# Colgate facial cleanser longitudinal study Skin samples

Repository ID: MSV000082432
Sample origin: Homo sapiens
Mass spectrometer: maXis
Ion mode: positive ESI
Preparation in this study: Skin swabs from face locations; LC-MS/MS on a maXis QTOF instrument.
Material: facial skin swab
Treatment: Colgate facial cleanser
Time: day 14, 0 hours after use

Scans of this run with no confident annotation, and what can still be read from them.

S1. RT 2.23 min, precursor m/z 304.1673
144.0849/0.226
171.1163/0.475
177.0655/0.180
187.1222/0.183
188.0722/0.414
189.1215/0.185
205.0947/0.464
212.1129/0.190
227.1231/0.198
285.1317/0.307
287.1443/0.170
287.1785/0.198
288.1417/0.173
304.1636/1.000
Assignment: Best ion formula, uncertain: C16H22N3O3+. A better scan would help confirm this.

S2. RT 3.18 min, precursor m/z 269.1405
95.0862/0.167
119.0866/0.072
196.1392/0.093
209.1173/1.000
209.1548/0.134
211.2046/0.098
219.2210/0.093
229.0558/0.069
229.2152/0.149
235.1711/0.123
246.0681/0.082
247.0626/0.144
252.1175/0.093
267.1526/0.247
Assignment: By mass alone: 119.0866 C9H11+, 95.0862 C7H11+.

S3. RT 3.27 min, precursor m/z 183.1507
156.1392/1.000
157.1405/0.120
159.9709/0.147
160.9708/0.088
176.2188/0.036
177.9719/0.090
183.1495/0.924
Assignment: Losses from the precursor: HCN to 156.1392. By mass alone: 156.1392 C9H18NO+.

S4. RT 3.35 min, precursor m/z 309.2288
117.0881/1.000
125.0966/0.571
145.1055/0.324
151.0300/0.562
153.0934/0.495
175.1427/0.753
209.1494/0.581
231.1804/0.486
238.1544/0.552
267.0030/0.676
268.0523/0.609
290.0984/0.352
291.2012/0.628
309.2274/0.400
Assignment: Losses from the precursor: C6H6 to 231.1804.

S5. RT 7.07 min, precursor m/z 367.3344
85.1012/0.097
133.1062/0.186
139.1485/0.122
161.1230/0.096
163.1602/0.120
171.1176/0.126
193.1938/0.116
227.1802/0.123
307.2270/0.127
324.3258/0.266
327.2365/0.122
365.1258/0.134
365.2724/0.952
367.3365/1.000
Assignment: By mass alone: 171.1176 C13H15+, 139.1485 C10H19+, 85.1012 C6H13+.
